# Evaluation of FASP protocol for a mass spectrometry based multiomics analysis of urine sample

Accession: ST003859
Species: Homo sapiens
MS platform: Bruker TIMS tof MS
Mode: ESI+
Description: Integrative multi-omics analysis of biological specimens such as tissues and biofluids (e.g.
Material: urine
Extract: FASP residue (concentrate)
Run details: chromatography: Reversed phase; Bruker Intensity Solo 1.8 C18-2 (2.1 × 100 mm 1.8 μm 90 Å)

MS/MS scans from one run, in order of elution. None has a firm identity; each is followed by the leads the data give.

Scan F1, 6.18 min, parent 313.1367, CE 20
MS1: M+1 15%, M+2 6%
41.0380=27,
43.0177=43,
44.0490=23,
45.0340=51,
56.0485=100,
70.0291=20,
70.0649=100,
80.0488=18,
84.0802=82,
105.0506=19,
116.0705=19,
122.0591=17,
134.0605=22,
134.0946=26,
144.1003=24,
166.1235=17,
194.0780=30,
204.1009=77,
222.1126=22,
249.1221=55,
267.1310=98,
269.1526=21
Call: Best ion formula, uncertain: C14H21N2O6+. (p = 0.59).
Assigned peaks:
- m/z 41.0380 C3H5+
- m/z 43.0177 C2H3O+
- m/z 44.0490 C2H6N+
- m/z 45.0340 C2H5O+
- m/z 56.0485 C3H6N+
- m/z 70.0291 C3H4NO+
- m/z 70.0649 C4H8N+
- m/z 80.0488 C5H6N+
- m/z 84.0802 C5H10N+
- m/z 116.0705 C5H10NO2+
- m/z 122.0591 C7H8NO+
- m/z 134.0946 C9H12N+
- m/z 144.1003 C7H14NO2+
- m/z 204.1009 C12H14NO2+
- m/z 249.1221 C13H17N2O3+ (CH2O2 + H2O lost)

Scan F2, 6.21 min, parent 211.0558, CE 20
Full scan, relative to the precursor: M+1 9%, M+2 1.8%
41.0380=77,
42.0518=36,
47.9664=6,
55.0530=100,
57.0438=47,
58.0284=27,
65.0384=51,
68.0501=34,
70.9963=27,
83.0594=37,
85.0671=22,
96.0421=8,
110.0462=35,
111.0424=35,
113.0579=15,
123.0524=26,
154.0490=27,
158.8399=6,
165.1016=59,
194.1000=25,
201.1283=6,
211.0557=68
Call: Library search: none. No formula scored well. By mass alone: 65.0384 C5H5+, 41.0380 C3H5+.

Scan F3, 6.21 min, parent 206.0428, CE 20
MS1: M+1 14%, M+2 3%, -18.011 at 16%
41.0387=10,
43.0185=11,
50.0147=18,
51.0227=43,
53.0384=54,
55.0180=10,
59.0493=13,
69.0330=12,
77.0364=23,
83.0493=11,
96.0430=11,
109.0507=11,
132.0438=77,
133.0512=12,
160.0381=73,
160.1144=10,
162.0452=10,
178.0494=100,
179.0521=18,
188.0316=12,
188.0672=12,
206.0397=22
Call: C10H8NO4+; most likely C10H7NO4 as [M+H]+. No structure assigned. (p = 0.90).
Ranked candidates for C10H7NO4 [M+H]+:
- xanthurenic acid, O=C(O)c1cc(O)c2cccc(O)c2n1 0.12
- something else 0.88
Assigned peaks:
- m/z 43.0185 C2H3O+
- m/z 50.0147 C4H2+•
- m/z 51.0227 C4H3+
- m/z 53.0384 C4H5+
- m/z 55.0180 C3H3O+
- m/z 69.0330 C4H5O+
- m/z 132.0438 C8H6NO+ (C2H2O3 lost)
- m/z 133.0512 C8H7NO+•
- m/z 160.0381 C9H6NO2+ (CH2O2 lost)
- m/z 178.0494 C9H8NO3+ (CO lost)

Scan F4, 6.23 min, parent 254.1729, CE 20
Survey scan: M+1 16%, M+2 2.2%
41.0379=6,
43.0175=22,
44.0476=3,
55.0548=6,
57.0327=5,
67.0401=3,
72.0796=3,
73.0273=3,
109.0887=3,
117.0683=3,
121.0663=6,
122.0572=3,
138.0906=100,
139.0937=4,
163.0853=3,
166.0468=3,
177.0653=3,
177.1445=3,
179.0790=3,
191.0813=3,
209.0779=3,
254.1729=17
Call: Best ion formula, uncertain: C14H24NO3+. (p = 0.67).
Assigned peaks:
- m/z 41.0379 C3H5+
- m/z 43.0175 C2H3O+
- m/z 55.0548 C4H7+
- m/z 57.0327 C3H5O+
- m/z 138.0906 C8H12NO+
- m/z 254.1729 C14H24NO3+ precursor

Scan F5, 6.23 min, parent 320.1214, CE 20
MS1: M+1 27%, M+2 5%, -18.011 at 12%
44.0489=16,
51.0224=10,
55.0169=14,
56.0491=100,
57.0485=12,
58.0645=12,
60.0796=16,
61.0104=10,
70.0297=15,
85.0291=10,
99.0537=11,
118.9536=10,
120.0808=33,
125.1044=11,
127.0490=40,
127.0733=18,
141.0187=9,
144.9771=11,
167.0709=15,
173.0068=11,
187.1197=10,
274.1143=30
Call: Best ion formula, uncertain: C15H18N3O5+. Another ion of the same compound would help confirm this. (p = 0.76).
Assigned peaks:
- m/z 44.0489 C2H6N+
- m/z 51.0224 C4H3+
- m/z 55.0169 C3H3O+
- m/z 56.0491 C3H6N+
- m/z 58.0645 C3H8N+
- m/z 60.0796 C3H10N+
- m/z 99.0537 C4H7N2O+
- m/z 120.0808 C8H10N+
- m/z 127.0490 C5H7N2O2+
- m/z 167.0709 C12H9N+•

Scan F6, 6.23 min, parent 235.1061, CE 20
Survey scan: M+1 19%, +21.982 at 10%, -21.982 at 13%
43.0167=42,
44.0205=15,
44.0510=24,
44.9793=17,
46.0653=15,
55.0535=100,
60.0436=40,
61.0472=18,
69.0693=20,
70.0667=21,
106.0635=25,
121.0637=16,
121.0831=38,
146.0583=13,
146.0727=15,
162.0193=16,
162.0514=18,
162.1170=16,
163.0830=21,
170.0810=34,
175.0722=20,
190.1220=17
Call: Best ion formula, uncertain: C12H15N2O3+. A better scan would help confirm this.

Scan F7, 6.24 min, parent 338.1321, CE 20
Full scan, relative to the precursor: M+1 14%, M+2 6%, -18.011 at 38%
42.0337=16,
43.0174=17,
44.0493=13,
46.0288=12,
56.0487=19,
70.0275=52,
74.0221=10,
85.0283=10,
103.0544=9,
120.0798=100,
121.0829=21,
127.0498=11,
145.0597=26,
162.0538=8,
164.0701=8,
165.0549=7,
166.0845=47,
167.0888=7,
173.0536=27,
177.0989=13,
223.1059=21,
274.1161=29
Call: Best ion formula, uncertain: C15H20N3O6+. (p = 0.54).
Assigned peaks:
- m/z 42.0337 C2H4N+
- m/z 43.0174 C2H3O+
- m/z 44.0493 C2H6N+
- m/z 46.0288 CH4NO+
- m/z 56.0487 C3H6N+
- m/z 70.0275 C3H4NO+
- m/z 85.0283 C4H5O2+
- m/z 103.0544 C8H7+
- m/z 120.0798 C8H10N+
- m/z 127.0498 C5H7N2O2+
- m/z 145.0597 C5H9N2O3+
- m/z 162.0538 C9H8NO2+
- m/z 164.0701 C9H10NO2+
- m/z 166.0845 C9H12NO2+
- m/z 173.0536 C6H9N2O4+
- m/z 223.1059 C11H15N2O3+
- m/z 274.1161 C14H16N3O3+ (CH2O2 + H2O lost)

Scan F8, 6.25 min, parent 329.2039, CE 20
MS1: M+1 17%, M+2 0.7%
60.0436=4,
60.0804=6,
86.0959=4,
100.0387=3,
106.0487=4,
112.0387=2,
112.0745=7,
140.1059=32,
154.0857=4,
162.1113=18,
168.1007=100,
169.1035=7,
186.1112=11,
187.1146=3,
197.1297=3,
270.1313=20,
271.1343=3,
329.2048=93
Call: C16H29N2O5+; most likely C16H28N2O5 as [M+H]+. No structure assigned. (p = 0.73).
Ranked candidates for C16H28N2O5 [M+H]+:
- C[N+](C)(C)CC(CC(=O)[O-])OC(=O)CCC(=O)N1CCCCC1 (in silico) 0.21
- something else 0.79
Assigned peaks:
- m/z 60.0804 C3H10N+
- m/z 106.0487 C3H8NO3+
- m/z 112.0745 C6H10NO+
- m/z 140.1059 C8H14NO+
- m/z 162.1113 C7H16NO3+
- m/z 168.1007 C9H14NO2+
- m/z 186.1112 C9H16NO3+
- m/z 270.1313 C13H20NO5+ (C3H9N lost)
- m/z 329.2048 C16H29N2O5+ precursor

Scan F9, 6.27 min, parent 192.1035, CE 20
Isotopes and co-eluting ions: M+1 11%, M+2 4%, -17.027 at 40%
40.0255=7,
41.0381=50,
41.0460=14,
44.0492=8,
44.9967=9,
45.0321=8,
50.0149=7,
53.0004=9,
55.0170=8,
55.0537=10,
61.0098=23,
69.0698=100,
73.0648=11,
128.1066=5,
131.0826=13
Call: Best ion formula, uncertain: C8H18NO2S+. A better scan would help confirm this. (p = 0.84).
Assigned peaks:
- m/z 41.0381 C3H5+
- m/z 44.0492 C2H6N+
- m/z 44.9967 CHO2+
- m/z 55.0170 C3H3O+
- m/z 55.0537 C4H7+
- m/z 61.0098 C2H5S+
- m/z 69.0698 C5H9+
- m/z 73.0648 C4H9O+
- m/z 128.1066 C7H14NO+ (CH4OS lost)

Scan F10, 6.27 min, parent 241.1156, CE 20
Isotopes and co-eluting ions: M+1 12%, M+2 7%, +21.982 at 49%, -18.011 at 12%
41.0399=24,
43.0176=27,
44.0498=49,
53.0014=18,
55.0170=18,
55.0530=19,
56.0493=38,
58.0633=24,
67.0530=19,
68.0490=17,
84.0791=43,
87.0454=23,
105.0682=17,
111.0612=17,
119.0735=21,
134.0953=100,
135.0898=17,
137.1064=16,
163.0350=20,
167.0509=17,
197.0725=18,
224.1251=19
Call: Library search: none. No formula scored well. By mass alone: 137.1064 C8H13N2+, 134.0953 C9H12N+, 68.0490 C4H6N+, 56.0493 C3H6N+, 55.0170 C3H3O+, 43.0176 C2H3O+.

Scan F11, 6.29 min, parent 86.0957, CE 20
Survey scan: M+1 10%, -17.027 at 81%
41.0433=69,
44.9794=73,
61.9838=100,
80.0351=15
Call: Ion formula C5H12N+; adduct and structure open. A better scan would help confirm this. Some main peaks are unassigned, so the spectrum may be mixed.

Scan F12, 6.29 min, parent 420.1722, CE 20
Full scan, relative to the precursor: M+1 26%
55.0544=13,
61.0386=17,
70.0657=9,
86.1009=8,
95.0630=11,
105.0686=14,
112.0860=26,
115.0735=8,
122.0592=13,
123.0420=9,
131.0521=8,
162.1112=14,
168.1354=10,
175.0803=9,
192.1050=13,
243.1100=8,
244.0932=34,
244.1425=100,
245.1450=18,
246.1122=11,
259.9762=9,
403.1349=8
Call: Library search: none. No formula scored well. Mass differences fit C6H8O6 to 244.1425. By mass alone: 162.1112 C7H16NO3+, 122.0592 C7H8NO+, 112.0860 C5H10N3+, 105.0686 C8H9+.

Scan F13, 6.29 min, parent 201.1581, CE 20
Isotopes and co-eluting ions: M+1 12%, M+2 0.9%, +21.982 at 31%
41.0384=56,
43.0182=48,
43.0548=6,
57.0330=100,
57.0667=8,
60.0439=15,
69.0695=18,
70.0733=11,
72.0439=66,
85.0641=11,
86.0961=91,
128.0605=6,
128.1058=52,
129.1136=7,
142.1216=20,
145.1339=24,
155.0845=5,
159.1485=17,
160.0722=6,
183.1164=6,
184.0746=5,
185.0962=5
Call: [M+H]+ of C10H20N2O2; a weak lead is CCC(=O)NCCCCCNC(C)=O or something close to it. This structure is predicted, not taken from a compound database. Class: Carboxylic acids and derivatives. (p = 0.85).
Ranked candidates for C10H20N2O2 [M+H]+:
- CCC(=O)NCCCCCNC(C)=O (in silico) 0.85
- something else 0.15
Assigned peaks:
- m/z 41.0384 C3H5+
- m/z 43.0182 C2H3O+
- m/z 43.0548 C3H7+
- m/z 57.0330 C3H5O+
- m/z 60.0439 C2H6NO+
- m/z 69.0695 C5H9+
- m/z 72.0439 C3H6NO+
- m/z 85.0641 C5H9O+
- m/z 86.0961 C5H12N+
- m/z 128.1058 C7H14NO+ (C3H7NO lost)
- m/z 142.1216 C8H16NO+ (C2H5NO lost)
- m/z 159.1485 C8H19N2O+ (C2H2O lost)

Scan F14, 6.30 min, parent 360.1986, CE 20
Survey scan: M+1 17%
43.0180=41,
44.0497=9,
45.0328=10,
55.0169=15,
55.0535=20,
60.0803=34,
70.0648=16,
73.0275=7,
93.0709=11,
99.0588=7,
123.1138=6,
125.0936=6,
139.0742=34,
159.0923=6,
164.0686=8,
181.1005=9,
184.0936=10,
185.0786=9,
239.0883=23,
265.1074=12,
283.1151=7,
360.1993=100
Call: Best ion formula, uncertain: C17H30NO7+. A better scan would help confirm this. (p = 0.77).
Assigned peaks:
- m/z 43.0180 C2H3O+
- m/z 44.0497 C2H6N+
- m/z 45.0328 C2H5O+
- m/z 55.0169 C3H3O+
- m/z 55.0535 C4H7+
- m/z 60.0803 C3H10N+
- m/z 70.0648 C4H8N+
- m/z 73.0275 C3H5O2+
- m/z 139.0742 C8H11O2+
- m/z 164.0686 C9H10NO2+
- m/z 181.1005 C14H13+
- m/z 185.0786 C9H13O4+
- m/z 283.1151 C14H19O6+ (C3H11NO lost)
- m/z 360.1993 C17H30NO7+ precursor

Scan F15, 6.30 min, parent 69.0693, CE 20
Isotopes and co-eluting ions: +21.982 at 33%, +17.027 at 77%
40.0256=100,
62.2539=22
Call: Best ion formula, uncertain: C5H9+. Possibly formed in the source. Some main peaks are unassigned, so the spectrum may be mixed.

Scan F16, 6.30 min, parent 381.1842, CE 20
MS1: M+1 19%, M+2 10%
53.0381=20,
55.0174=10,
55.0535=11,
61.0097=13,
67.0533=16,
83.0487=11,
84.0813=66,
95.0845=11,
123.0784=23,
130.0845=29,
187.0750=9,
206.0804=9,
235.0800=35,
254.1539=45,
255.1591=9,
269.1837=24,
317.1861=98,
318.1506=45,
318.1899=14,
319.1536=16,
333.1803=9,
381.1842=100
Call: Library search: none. No formula scored well. By mass alone: 95.0845 C7H11+, 83.0487 C5H7O+, 67.0533 C5H7+, 55.0535 C4H7+, 55.0174 C3H3O+, 53.0381 C4H5+.

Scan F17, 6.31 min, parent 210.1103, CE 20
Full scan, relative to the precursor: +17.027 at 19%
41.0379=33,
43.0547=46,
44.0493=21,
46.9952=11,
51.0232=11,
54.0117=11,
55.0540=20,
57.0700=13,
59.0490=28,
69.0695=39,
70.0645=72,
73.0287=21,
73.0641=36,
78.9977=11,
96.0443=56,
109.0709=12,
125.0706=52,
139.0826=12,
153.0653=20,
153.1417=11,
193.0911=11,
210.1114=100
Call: Best ion formula, uncertain: C11H16NO3+. (p = 0.81).
Assigned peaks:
- m/z 41.0379 C3H5+
- m/z 43.0547 C3H7+
- m/z 44.0493 C2H6N+
- m/z 51.0232 C4H3+
- m/z 55.0540 C4H7+
- m/z 57.0700 C4H9+
- m/z 59.0490 C3H7O+
- m/z 69.0695 C5H9+
- m/z 70.0645 C4H8N+
- m/z 73.0287 C3H5O2+
- m/z 73.0641 C4H9O+
- m/z 96.0443 C5H6NO+
- m/z 210.1114 C11H16NO3+ precursor

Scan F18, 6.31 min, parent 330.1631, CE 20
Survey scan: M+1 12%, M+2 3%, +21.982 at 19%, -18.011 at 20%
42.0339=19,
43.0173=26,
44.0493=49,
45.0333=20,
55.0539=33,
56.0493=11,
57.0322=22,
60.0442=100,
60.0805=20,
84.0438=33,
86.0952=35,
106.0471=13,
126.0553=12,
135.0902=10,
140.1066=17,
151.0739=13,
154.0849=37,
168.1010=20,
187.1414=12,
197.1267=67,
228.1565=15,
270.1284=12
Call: Best ion formula, uncertain: C14H24N3O6+. This spectrum alone may not be enough to confirm it. (p = 0.76).
Ranked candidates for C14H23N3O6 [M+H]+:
- Asp-Pro-Val, CC(C)C(NC(=O)C1CCCN1C(=O)C(N)CC(=O)O)C(=O)O 0.52
- something else 0.48
Assigned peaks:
- m/z 42.0339 C2H4N+
- m/z 43.0173 C2H3O+
- m/z 44.0493 C2H6N+
- m/z 45.0333 C2H5O+
- m/z 55.0539 C4H7+
- m/z 56.0493 C3H6N+
- m/z 57.0322 C3H5O+
- m/z 60.0442 C2H6NO+
- m/z 60.0805 C3H10N+
- m/z 84.0438 C4H6NO+
- m/z 86.0952 C5H12N+
- m/z 135.0902 C8H11N2+
- m/z 140.1066 C8H14NO+
- m/z 151.0739 C9H11O2+
- m/z 154.0849 C8H12NO2+
- m/z 168.1010 C9H14NO2+
- m/z 197.1267 C10H17N2O2+

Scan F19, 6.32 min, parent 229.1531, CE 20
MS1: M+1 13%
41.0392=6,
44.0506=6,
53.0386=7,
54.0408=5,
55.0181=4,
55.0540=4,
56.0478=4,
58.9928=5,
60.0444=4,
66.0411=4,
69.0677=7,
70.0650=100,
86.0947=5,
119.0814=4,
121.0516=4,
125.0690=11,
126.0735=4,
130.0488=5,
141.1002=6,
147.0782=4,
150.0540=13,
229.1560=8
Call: Best ion formula, uncertain: C11H21N2O3+. Class: Carboxylic acids and derivatives. (p = 0.54).
Assigned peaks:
- m/z 41.0392 C3H5+
- m/z 53.0386 C4H5+
- m/z 55.0181 C3H3O+
- m/z 55.0540 C4H7+
- m/z 70.0650 C4H8N+
- m/z 119.0814 C4H11N2O2+
- m/z 130.0488 C5H8NO3+ (C6H13N lost)
- m/z 141.1002 C7H13N2O+ (C4H8O2 lost)

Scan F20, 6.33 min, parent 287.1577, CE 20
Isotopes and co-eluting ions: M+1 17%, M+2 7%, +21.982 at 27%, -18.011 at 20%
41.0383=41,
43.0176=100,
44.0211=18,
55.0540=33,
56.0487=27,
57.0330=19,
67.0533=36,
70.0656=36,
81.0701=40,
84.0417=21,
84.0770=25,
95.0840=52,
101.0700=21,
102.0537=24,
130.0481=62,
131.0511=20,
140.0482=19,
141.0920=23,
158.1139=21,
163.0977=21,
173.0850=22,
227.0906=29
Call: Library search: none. No formula scored well. By mass alone: 102.0537 C4H8NO2+, 101.0700 C4H9N2O+, 67.0533 C5H7+, 57.0330 C3H5O+, 56.0487 C3H6N+, 55.0540 C4H7+, 43.0176 C2H3O+, 41.0383 C3H5+.

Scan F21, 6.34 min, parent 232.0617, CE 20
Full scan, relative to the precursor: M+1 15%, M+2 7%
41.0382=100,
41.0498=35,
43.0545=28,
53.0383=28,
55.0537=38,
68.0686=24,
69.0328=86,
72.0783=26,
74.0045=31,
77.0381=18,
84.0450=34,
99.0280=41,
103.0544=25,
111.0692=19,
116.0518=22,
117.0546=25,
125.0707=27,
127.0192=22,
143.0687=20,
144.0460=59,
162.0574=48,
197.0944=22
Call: Best ion formula, uncertain: C9H14NO4S+. This spectrum alone may not be enough to confirm it. (p = 0.73).
Ranked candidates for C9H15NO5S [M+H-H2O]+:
- CC(=O)NC(CSCC(C)C(=O)O)C(=O)O 0.12
- something else 0.88
Assigned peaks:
- m/z 41.0382 C3H5+
- m/z 43.0545 C3H7+
- m/z 53.0383 C4H5+
- m/z 55.0537 C4H7+
- m/z 69.0328 C4H5O+
- m/z 74.0045 C2H4NS+
- m/z 77.0381 C6H5+
- m/z 103.0544 C8H7+
- m/z 116.0518 C5H10NS+
- m/z 117.0546 C5H9O3+
- m/z 143.0687 C7H11O3+ (C2H3NOS lost)
- m/z 144.0460 C6H10NOS+ (C3H4O3 lost)
- m/z 162.0574 C6H12NO2S+ (C3H2O2 lost)

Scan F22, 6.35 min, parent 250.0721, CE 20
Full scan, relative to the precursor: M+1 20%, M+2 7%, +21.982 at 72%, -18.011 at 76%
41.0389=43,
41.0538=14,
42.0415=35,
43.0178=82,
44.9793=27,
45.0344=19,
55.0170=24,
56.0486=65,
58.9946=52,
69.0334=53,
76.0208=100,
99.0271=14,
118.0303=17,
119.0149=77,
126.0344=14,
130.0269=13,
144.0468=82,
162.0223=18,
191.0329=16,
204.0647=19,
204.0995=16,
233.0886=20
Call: Best ion formula, uncertain: C9H16NO5S+. (p = 0.59).
Ranked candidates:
- CC(=O)NC(CSCC(C)C(=O)O)C(=O)O as [M+H]+ 0.20
- CN1C(=O)CSC1C1OC(CO)C(O)C1O as [M+H]+ 0.07
- S-(2,3,4-trihydroxybutyl)mercapturic acid, CC(=O)NC(CSCC(O)C(O)CO)C(=O)O as [M+H-H2O]+ 0.05
- something else 0.68
Assigned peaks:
- m/z 41.0389 C3H5+
- m/z 43.0178 C2H3O+
- m/z 44.9793 CHS+
- m/z 55.0170 C3H3O+
- m/z 56.0486 C3H6N+
- m/z 58.9946 C2H3S+
- m/z 69.0334 C4H5O+
- m/z 76.0208 C2H6NS+
- m/z 118.0303 C4H8NOS+
- m/z 119.0149 C4H7O2S+
- m/z 144.0468 C6H10NOS+
